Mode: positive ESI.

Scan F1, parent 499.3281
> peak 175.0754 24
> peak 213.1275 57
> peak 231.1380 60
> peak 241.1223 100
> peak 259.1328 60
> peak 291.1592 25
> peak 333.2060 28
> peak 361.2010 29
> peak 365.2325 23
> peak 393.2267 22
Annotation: Tentative formulas, best first: C26H48N2O5P+, score 0.16. Retention time: 404 s.

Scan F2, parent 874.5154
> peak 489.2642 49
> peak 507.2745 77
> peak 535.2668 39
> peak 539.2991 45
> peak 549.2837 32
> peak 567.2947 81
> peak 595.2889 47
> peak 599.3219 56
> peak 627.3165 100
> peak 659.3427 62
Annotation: Unknown. Retention time: 401 s.

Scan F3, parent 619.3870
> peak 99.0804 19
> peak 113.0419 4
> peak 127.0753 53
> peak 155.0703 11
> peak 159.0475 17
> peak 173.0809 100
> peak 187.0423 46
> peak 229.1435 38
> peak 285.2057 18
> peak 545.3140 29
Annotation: By mass alone: 155.0703 C8H11O3+, 127.0753 C7H11O2+, 99.0804 C6H11O+. Retention time: 402 s.

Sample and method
Species: Homo sapiens
MS platform: Q Exactive
Material: tooth powder
Clinical group: no disease reported
Extract: methanol-water (1:1)
Method: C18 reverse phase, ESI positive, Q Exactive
Study: phase2 1000 teeth
Accession: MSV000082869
